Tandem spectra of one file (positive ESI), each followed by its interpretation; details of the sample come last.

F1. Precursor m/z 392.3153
357.2785:1000 "C24H37O2+"; 125.0962:638 "C8H13O+"; 107.0851:608 "C8H11+"; 227.1275:549; 157.0859:534 "C8H13O3+"; 147.1156:524 "C11H15+"; 373.2199:520; 163.1487:486 "C12H19+"; 358.2820:470; 111.0800:431 "C7H11O+"
Result: Tentative composition C24H42NO3+. Retention time: 4.4 min.

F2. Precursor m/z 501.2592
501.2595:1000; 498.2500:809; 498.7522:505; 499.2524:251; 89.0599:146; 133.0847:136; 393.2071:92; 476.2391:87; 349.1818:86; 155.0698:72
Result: Fragments with one fitting formula: 89.0599 C4H9O2+. Possible markers: 89.0599 (polyethylene glycol unit). Retention time: 3.6 min.

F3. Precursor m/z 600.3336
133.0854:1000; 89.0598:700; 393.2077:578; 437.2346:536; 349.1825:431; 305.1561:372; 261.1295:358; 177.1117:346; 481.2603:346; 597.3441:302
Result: Fragments with one fitting formula: 89.0598 C4H9O2+. Possible markers: 89.0598 (polyethylene glycol unit). Retention time: 3.8 min.

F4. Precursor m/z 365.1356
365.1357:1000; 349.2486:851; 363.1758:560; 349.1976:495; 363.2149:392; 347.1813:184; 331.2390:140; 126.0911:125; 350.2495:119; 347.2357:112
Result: Ion formula C20H22NaO5+; adduct and structure open. Another ion of the same compound would help confirm this. Much of the strong signal is not assigned to this ion. Retention time: 4.0 min.

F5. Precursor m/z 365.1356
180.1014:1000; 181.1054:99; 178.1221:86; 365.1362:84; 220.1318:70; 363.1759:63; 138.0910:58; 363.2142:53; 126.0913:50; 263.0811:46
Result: Ion formula C20H22NaO5+; adduct and structure open. Another ion of the same compound would help confirm this. Much of the strong signal is not assigned to this ion. Retention time: 4.3 min.

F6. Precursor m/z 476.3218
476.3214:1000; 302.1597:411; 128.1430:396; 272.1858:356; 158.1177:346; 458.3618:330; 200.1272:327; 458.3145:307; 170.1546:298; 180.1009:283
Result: Fragments with one fitting formula: 170.1546 C10H20NO+, 158.1177 C8H16NO2+, 128.1430 C8H18N+. Retention time: 4.3 min.

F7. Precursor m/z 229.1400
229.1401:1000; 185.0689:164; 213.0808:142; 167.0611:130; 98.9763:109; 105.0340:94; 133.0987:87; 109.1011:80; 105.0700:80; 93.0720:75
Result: Unknown. Retention time: 3.6 min.

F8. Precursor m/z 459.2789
89.0598:1000 "C4H9O2+"; 133.0853:789 "C6H13O3+"; 177.1109:198 "C8H17O4+"; 134.0891:95; 249.1123:77 "C14H17O4+"; 90.0633:65; 87.0440:58 "C4H7O2+"; 253.1396:42; 227.1242:36; 253.1046:30
Result: Likely decaethylene glycol, OCCOCCOCCOCCOCCOCCOCCOCCOCCOCCO (C20H42O11, [M+H]+). Class: Organooxygen compounds. Retention time: 3.1 min.
Ranked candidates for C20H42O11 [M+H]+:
- decaethylene glycol, OCCOCCOCCOCCOCCOCCOCCOCCOCCOCCO 0.88
- none of these 0.12

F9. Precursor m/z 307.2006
182.1171:1000 "C10H16NO2+"; 122.0960:732 "C8H12N+"; 247.1801:151 "C15H23N2O+"; 164.1064:130 "C10H14NO+"; 126.0911:94 "C7H12NO+"; 183.1202:87; 123.0997:57; 83.0867:46; 136.1120:37; 108.0806:30
Result: Tentative composition C17H27N2O3+. Retention time: 4.3 min.

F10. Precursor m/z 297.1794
297.1792:1000 "precursor"; 279.1691:951 "C15H23N2O3+"; 251.1751:176 "C14H23N2O2+"; 280.1725:120; 281.1821:99; 215.0223:96; 263.1758:95; 237.1590:83 "C13H21N2O2+"; 295.1616:79; 233.1663:75
Result: C15H25N2O4+; most likely C15H24N2O4 as [M+H]+. No structure assigned. This scan alone may not settle the call. Retention time: 2.9 min.
Ranked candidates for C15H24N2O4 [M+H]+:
- CC1CCC2C(C)C(=O)N(N)C3OC4(C)CCC1C23OO4 0.22
- none of these 0.78

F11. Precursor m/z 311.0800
156.0763:1000 "C6H10N3O2+"; 156.0109:411 "C6H6NO2S+"; 108.0440:364 "C6H6NO+"; 311.0801:198 "precursor"; 92.0496:191 "C6H6N+"; 245.1025:130 "C12H13N4O2+"; 154.0606:105 "C6H8N3O2+"; 155.0683:83; 173.0572:81; 218.0222:76 "C6H8N3O4S+"
Result: Likely Sulfadimethoxine, COc1cc(NS(=O)(=O)c2ccc(N)cc2)nc(OC)n1 (C12H14N4O4S, [M+H]+). Class: Benzene and substituted derivatives. Retention time: 3.8 min.
Ranked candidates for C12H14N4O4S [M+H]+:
- Sulfadimethoxine, COc1cc(NS(=O)(=O)c2ccc(N)cc2)nc(OC)n1 0.79
- sulphamoprine, COc1cc(OC)nc(NS(=O)(=O)c2ccc(N)cc2)n1 0.09
- Sulfadoxine, COc1ncnc(NS(=O)(=O)c2ccc(N)cc2)c1OC 0.05
- none of these 0.07

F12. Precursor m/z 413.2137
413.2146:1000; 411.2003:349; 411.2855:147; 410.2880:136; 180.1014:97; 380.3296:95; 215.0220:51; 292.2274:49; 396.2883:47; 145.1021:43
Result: Tentative composition C19H34NaO8+. Another ion of the same compound would help confirm this. Retention time: 4.4 min.

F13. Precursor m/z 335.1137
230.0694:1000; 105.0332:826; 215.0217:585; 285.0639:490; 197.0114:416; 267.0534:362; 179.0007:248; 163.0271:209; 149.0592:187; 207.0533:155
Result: Reads as metal adduct ion. Retention time: 3.7 min.

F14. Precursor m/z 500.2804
500.2804:1000 "precursor"; 380.3306:604 "C25H43NNa+"; 261.1092:212 "C13H18NaO4+"; 381.3343:194; 382.3398:30; 262.1125:28; 497.3100:13; 498.3091:11; 180.1013:9; 497.2394:8
Result: C27H43NNaO4S+; most likely C27H43NO4S as [M+Na]+. No structure assigned. Retention time: 4.4 min.
Ranked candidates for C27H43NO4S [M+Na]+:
- CC1CCC2C(C)C3C(CC4C5CC=C6CC(OS(=O)(=O)O)CCC6(C)C5CCC43C)N2C1 (in silico) 0.07
- CC1CCC2C(C)C3CCC4=C5CCC6CC(OS(=O)(=O)O)CCC6(C)C5CC4C3CN2C1 (in silico) 0.04
- none of these 0.89

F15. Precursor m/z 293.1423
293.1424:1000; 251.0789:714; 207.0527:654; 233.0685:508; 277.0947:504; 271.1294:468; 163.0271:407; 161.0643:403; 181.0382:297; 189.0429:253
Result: Reads as calcium adduct ion (CaC15H25O3+). Retention time: 3.3 min.

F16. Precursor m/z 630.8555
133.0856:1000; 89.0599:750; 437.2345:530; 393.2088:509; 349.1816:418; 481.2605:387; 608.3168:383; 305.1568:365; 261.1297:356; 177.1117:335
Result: Fragments with one fitting formula: 89.0599 C4H9O2+. Possible markers: 89.0599 (polyethylene glycol unit). Retention time: 3.8 min.

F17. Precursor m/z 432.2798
133.0855:1000 "C6H13O3+"; 89.0600:862 "C4H9O2+"; 177.1119:349 "C8H17O4+"; 415.2527:165 "C18H39O10+"; 134.0891:70; 87.0440:64 "C4H7O2+"; 221.1374:58 "C10H21O5+"; 183.0654:53 "C9H11O4+"; 193.0863:48 "C11H13O3+"; 90.0631:48
Result: Likely Nonaethylene glycol, OCCOCCOCCOCCOCCOCCOCCOCCOCCO (C18H38O10, [M+NH4]+). Class: Organooxygen compounds. Retention time: 3.0 min.
Ranked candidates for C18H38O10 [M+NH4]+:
- Nonaethylene glycol, OCCOCCOCCOCCOCCOCCOCCOCCOCCO 0.86
- none of these 0.14

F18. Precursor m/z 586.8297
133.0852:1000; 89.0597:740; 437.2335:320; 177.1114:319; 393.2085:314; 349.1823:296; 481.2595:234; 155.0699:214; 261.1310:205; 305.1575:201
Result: Fragments with one fitting formula: 89.0597 C4H9O2+. Possible markers: 89.0597 (polyethylene glycol unit). Retention time: 3.8 min.

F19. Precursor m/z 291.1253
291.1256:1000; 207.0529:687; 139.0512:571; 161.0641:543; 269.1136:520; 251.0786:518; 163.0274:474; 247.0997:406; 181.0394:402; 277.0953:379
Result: Unknown. Retention time: 3.2 min.

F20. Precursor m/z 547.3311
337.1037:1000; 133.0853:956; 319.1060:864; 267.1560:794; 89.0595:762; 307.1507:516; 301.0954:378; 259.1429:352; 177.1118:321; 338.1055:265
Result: Ion formula C24H51O13+; adduct and structure open. Much of the strong signal is not assigned to this ion. Retention time: 3.3 min.

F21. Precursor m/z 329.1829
329.1831:1000 "precursor"; 149.0589:519 "C9H9O2+"; 209.1167:278 "C12H17O3+"; 105.0336:210 "C7H5O+"; 125.0588:140 "C7H9O2+"; 148.0723:104 "C7H11NNaO+"; 163.1116:86 "C11H15O+"; 121.1021:79 "C9H13+"; 95.0842:74 "C7H11+"; 191.1071:65 "C12H15O2+"
Result: Tentative composition C17H26N2NaO3+. This scan alone may not settle the call. Retention time: 4.3 min.

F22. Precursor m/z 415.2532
89.0597:1000 "C4H9O2+"; 133.0856:817 "C6H13O3+"; 202.1072:220; 177.1113:191 "C8H17O4+"; 134.0886:84; 249.0645:68; 87.0449:64 "C4H7O2+"; 145.0484:60 "C6H9O4+"; 231.0522:60; 90.0633:58
Result: Likely Nonaethylene glycol, OCCOCCOCCOCCOCCOCCOCCOCCOCCO (C18H38O10, [M+H]+). Class: Organooxygen compounds. Retention time: 3.0 min.
Ranked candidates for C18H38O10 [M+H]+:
- Nonaethylene glycol, OCCOCCOCCOCCOCCOCCOCCOCCOCCO 0.82
- none of these 0.18

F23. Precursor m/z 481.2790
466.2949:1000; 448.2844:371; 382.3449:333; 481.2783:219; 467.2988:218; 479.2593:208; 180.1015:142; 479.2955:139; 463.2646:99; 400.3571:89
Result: Tentative composition C26H41O8+. This scan alone may not settle the call. Much of the strong signal is not assigned to this ion. Retention time: 4.3 min.

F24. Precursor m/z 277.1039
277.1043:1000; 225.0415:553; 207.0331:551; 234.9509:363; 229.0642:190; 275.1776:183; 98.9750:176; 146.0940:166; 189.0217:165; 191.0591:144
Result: Reads as inorganic or metal-containing ion. This scan alone may not settle the call. Retention time: 3.9 min.

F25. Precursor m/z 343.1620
343.1621:1000 "precursor"; 105.0331:341 "C7H5O+"; 163.0752:311 "C10H11O2+"; 123.0442:185 "C7H7O2+"; 225.0427:79; 315.1677:78 "C16H24N2NaO3+"; 207.0317:70; 297.1598:63; 107.0850:60 "C8H11+"; 341.2409:59
Result: C17H24N2NaO4+; most likely C17H24N2O4 as [M+Na]+. No structure assigned. Another ion of the same compound would help confirm this. Retention time: 3.9 min.

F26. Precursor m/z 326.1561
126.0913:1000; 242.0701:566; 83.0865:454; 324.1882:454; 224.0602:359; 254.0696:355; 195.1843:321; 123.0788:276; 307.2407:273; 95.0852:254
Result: Fragments with one fitting formula: 95.0852 C7H11+, 83.0865 C6H11+. Retention time: 4.1 min.

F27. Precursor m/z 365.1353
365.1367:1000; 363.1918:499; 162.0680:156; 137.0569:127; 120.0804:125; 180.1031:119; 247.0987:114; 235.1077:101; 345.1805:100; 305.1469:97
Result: Fragments with one fitting formula: 120.0804 C8H10N+. Possible markers: 120.0804 (phenylalanine immonium). Retention time: 2.9 min.

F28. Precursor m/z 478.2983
380.3308:1000 "C27H42N+"; 398.3413:318 "C27H44NO+"; 381.3340:309; 478.2983:308 "precursor"; 399.3445:103; 382.3396:46; 400.3501:16; 476.3194:11
Result: Tentative composition C27H44NO4S+. Class: Steroids and steroid derivatives. Retention time: 4.4 min.

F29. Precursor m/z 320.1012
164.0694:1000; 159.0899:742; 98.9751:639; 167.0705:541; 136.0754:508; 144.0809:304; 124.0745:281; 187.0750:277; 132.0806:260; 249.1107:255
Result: Fragments with one fitting formula: 144.0809 C10H10N+, 132.0806 C9H10N+. Retention time: 3.1 min.

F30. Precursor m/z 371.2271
89.0601:1000 "C4H9O2+"; 133.0857:661 "C6H13O3+"; 177.1108:149 "C8H17O4+"; 369.1995:80; 205.0893:57; 90.0638:51; 183.0787:41; 327.1995:41 "C14H31O8+"; 351.1918:41; 353.2065:39
Result: Likely Octaethylene glycol, OCCOCCOCCOCCOCCOCCOCCOCCO (C16H34O9, [M+H]+). Class: Organooxygen compounds. Retention time: 2.8 min.
Ranked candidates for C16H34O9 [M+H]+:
- Octaethylene glycol, OCCOCCOCCOCCOCCOCCOCCOCCO 0.89
- none of these 0.11

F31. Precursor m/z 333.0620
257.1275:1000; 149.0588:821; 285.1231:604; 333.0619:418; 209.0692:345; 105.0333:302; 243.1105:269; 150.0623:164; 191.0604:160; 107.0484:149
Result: Tentative composition C12H14N4NaO4S+. This scan alone may not settle the call. Retention time: 3.9 min.

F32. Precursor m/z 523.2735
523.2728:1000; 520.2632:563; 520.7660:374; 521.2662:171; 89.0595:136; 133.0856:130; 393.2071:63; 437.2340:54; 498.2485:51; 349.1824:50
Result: Fragments with one fitting formula: 89.0595 C4H9O2+. Possible markers: 89.0595 (polyethylene glycol unit). Retention time: 3.6 min.

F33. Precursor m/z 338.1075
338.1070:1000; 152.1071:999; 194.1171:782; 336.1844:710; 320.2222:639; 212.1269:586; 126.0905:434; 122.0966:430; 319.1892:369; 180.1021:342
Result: Fragments with one fitting formula: 122.0966 C8H12N+. Retention time: 4.0 min.

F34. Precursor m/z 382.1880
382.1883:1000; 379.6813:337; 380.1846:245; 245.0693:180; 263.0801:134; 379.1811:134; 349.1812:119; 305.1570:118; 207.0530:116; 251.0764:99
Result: Unknown. Retention time: 3.5 min.

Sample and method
Organism: Homo sapiens
MS platform: impact
Sample metadata: method: C18 RP-UHPLC, positive mode, Bruker Maxis Impact; material: Urine
Dataset: SEED - Disease-associated microbial species, for disease diagnosis and preventionof Type I diabetes
Repository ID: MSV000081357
